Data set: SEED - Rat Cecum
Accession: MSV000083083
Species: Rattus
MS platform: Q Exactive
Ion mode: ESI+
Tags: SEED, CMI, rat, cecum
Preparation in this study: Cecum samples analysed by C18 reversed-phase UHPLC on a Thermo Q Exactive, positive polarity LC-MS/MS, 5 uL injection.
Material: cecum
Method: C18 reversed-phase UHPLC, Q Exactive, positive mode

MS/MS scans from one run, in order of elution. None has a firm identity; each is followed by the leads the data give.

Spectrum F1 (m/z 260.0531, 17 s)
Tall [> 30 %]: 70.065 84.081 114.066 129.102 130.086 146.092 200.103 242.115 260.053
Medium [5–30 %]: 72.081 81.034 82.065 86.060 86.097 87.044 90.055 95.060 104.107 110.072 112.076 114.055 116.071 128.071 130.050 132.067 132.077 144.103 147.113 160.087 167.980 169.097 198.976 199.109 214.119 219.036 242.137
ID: Tentative composition C11H11NNaO5+. Another ion of the same compound would help confirm this.

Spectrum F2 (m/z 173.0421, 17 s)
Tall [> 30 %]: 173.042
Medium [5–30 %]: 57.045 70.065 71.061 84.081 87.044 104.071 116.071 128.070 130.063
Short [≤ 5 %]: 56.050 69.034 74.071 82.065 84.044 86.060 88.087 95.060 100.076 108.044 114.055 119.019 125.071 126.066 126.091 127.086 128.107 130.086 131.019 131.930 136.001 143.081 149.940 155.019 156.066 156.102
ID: Fragments with one fitting formula: 108.044 C6H6NO+, 87.044 C4H7O2+, 57.045 C2H5N2+. Formula: undetermined. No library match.

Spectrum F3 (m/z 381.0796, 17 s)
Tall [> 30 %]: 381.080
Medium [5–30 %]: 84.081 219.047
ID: Reads as inorganic or metal-containing ion. A better scan would help confirm this.

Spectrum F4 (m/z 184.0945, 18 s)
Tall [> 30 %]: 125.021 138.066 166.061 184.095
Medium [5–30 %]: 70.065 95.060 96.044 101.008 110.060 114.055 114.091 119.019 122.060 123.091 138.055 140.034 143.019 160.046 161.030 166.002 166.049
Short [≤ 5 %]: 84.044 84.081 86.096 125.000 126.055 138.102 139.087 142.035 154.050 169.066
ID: Tentatively Carnitine, C[N+](C)(C)CC(O)CC(=O)O (C7H15NO3, [M+Na]+).

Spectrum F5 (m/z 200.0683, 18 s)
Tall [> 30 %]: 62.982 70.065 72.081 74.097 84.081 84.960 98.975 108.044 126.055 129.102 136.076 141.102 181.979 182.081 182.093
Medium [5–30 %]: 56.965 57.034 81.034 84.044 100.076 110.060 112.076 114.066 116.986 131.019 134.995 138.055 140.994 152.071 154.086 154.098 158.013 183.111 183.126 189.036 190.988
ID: Ion formula C7H15KNO3+; adduct and structure open. Another ion of the same compound would help confirm this.

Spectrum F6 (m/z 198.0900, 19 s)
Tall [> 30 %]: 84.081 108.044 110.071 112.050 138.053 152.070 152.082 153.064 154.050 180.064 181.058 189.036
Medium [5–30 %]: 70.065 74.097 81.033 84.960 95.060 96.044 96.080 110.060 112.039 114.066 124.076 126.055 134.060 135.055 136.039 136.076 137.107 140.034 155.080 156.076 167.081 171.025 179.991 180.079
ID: C8H12N3O3+; most likely C8H11N3O3 as [M+H]+. No structure assigned.

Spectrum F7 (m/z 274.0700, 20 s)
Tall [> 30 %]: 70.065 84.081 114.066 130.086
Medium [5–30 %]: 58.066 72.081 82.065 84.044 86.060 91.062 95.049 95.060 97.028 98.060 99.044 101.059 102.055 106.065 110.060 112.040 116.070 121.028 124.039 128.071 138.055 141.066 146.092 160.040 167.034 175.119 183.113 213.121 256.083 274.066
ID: Fragments with one fitting formula: 146.092 C5H12N3O2+, 141.066 C6H9N2O2+, 138.055 C7H8NO2+, 130.086 C6H12NO2+, 128.071 C6H10NO2+, 124.039 C6H6NO2+, 116.070 C5H10NO2+, 114.066 C4H8N3O+, 112.040 C5H6NO2+, 110.060 C6H8NO+, 106.065 C7H8N+, 102.055 C4H8NO2+, 101.059 C5H9O2+, 99.044 C5H7O2+, 98.060 C5H8NO+, 97.028 C5H5O2+, 95.060 C5H7N2+, 95.049 C6H7O+, 86.060 C4H8NO+, 84.081 C5H10N+, 84.044 C4H6NO+, 82.065 C5H8N+, 72.081 C4H10N+, 70.065 C4H8N+, 58.066 C3H8N+. Formula: undetermined. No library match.

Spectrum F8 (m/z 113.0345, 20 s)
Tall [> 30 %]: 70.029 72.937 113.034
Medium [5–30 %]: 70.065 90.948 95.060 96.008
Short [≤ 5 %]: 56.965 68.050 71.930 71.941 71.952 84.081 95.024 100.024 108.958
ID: Likely Uracil, O=c1cc[nH]c(=O)[nH]1 (C4H4N2O2, [M+H]+).

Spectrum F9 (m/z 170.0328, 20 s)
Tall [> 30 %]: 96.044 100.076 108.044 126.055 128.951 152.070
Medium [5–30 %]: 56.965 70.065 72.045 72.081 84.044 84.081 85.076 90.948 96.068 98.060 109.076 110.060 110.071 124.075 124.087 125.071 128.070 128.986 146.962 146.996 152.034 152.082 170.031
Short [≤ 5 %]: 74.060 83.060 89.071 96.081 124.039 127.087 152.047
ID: Reads as inorganic or metal-containing ion. A better scan would help confirm this.

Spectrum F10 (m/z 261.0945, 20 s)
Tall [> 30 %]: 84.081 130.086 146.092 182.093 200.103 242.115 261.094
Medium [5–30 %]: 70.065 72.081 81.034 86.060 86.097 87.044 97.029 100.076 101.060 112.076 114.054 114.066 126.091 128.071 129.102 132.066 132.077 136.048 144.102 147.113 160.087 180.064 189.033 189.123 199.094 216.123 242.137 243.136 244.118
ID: Fragments with one fitting formula: 160.087 C9H10N3+, 146.092 C5H12N3O2+, 132.066 C5H10NO3+, 130.086 C6H12NO2+, 129.102 C6H13N2O+, 128.071 C6H10NO2+, 126.091 C7H12NO+, 114.066 C4H8N3O+, 114.054 C5H8NO2+, 112.076 C6H10NO+, 101.060 C5H9O2+, 100.076 C5H10NO+, 97.029 C5H5O2+, 87.044 C4H7O2+, 86.097 C5H12N+, 86.060 C4H8NO+, 84.081 C5H10N+, 81.034 C5H5O+, 72.081 C4H10N+, 70.065 C4H8N+. Formula: undetermined. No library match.

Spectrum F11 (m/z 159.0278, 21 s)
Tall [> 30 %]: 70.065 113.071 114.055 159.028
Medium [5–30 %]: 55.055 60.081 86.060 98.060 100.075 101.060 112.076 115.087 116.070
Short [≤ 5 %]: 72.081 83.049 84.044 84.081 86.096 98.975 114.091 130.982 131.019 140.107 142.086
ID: Tentative composition C5H4N4NaO+. Possibly formed in the source. Much of the strong signal is not assigned to this ion.

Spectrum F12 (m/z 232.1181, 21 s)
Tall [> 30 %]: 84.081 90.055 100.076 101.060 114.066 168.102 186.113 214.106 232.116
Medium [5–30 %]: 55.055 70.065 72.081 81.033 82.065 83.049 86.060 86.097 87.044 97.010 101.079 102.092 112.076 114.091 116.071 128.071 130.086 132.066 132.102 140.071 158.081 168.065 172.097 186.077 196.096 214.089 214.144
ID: Precursor loses CH2O2 to 186.113, CH2O2 + H2O to 168.102, C5H8O4 to 100.076, C6H10O5 to 70.065. Fragments with one fitting formula: 172.097 C8H14NO3+, 158.081 C7H12NO3+, 140.071 C7H10NO2+, 132.102 C6H14NO2+, 132.066 C5H10NO3+, 130.086 C6H12NO2+, 128.071 C6H10NO2+, 116.071 C5H10NO2+, 114.091 C6H12NO+, 114.066 C4H8N3O+, 112.076 C6H10NO+, 102.092 C5H12NO+, 101.060 C5H9O2+, 100.076 C5H10NO+, 90.055 C3H8NO2+, 87.044 C4H7O2+, 86.097 C5H12N+, 86.060 C4H8NO+, 84.081 C5H10N+, 83.049 C5H7O+, 82.065 C5H8N+, 81.033 C5H5O+, 72.081 C4H10N+, 70.065 C4H8N+, 55.055 C4H7+. Formula: undetermined. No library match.

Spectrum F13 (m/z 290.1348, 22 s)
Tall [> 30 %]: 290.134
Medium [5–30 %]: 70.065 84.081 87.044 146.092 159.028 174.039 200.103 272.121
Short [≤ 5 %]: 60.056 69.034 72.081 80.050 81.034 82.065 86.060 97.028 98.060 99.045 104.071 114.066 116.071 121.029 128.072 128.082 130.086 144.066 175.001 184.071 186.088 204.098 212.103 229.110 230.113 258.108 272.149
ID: Tentative composition C11H20N3O6+. A better scan would help confirm this.
Peak assignments: 290.134 precursor; 258.108 C10H16N3O5+; 230.113 C9H16N3O4+; 212.103 C9H14N3O3+; 204.098 C7H14N3O4+; 200.103 C8H14N3O3+; 186.088 C7H12N3O3+; 184.071 C7H10N3O3+; 159.028 C6H7O5+; 146.092 C5H12N3O2+; 144.066 C6H10NO3+; 130.086 C6H12NO2+; 128.082 C5H10N3O+; 128.072 C6H10NO2+; 121.029 C7H5O2+; 116.071 C5H10NO2+; 114.066 C4H8N3O+; 104.071 C4H10NO2+; 99.045 C5H7O2+; 98.060 C5H8NO+; 97.028 C5H5O2+; 87.044 C4H7O2+; 86.060 C4H8NO+; 84.081 C5H10N+; 82.065 C5H8N+; 81.034 C5H5O+; 80.050 C5H6N+; 72.081 C4H10N+; 70.065 C4H8N+; 69.034 C4H5O+

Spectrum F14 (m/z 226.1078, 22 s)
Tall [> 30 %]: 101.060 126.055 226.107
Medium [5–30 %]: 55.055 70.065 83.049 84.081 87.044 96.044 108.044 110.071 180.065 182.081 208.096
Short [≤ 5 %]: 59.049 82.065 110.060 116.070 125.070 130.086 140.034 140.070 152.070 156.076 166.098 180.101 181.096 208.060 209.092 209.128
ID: C11H16NO4+; most likely C11H15NO4 as [M+H]+. No structure assigned.
Peak assignments: 226.107 precursor; 208.096 C11H14NO3+; 182.081 C9H12NO3+; 180.101 C10H14NO2+; 180.065 C9H10NO3+; 140.034 C6H6NO3+; 126.055 C6H8NO2+; 108.044 C6H6NO+; 101.060 C5H9O2+; 96.044 C5H6NO+; 87.044 C4H7O2+; 84.081 C5H10N+; 83.049 C5H7O+; 70.065 C4H8N+; 59.049 C3H7O+; 55.055 C4H7+

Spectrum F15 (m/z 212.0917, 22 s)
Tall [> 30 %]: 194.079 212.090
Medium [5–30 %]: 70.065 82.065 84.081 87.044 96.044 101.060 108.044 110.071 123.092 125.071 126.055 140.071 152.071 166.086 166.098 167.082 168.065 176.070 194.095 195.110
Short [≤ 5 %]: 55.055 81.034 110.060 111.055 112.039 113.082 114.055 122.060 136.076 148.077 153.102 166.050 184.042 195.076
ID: Precursor loses 2 H2O to 176.070, CH2O2 to 166.086, C2H4O2 to 152.071. Fragments with one fitting formula: 167.082 C8H11N2O2+, 152.071 C8H10NO2+, 140.071 C7H10NO2+, 136.076 C8H10NO+, 126.055 C6H8NO2+, 122.060 C7H8NO+, 114.055 C5H8NO2+, 112.039 C5H6NO2+, 110.071 C5H8N3+, 110.060 C6H8NO+, 108.044 C6H6NO+, 101.060 C5H9O2+, 96.044 C5H6NO+, 87.044 C4H7O2+, 84.081 C5H10N+, 82.065 C5H8N+, 81.034 C5H5O+, 70.065 C4H8N+, 55.055 C4H7+. Formula: undetermined. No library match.

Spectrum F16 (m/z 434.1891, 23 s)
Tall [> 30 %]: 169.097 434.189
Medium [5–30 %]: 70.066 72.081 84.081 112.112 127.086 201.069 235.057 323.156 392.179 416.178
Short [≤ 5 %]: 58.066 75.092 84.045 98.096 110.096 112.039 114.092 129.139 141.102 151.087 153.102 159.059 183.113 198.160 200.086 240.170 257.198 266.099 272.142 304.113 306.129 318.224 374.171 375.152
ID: C17H32N5O4S2+; most likely C17H31N5O4S2 as [M+H]+. No structure assigned.
Peak assignments: 434.189 precursor; 416.178 C17H30N5O3S2+; 392.179 C15H30N5O3S2+; 375.152 C15H27N4O3S2+; 323.156 C12H27N4O2S2+; 272.142 C12H22N3O2S+; 266.099 C9H20N3O2S2+; 257.198 C12H25N4O2+; 240.170 C12H22N3O2+; 198.160 C10H20N3O+; 183.113 C9H15N2O2+; 169.097 C8H13N2O2+; 159.059 C6H11N2OS+; 151.087 C8H11N2O+; 129.139 C7H17N2+; 127.086 C6H11N2O+; 112.112 C7H14N+; 112.039 C5H6NO2+; 110.096 C7H12N+; 98.096 C6H12N+; 84.081 C5H10N+; 72.081 C4H10N+; 70.066 C4H8N+; 58.066 C3H8N+
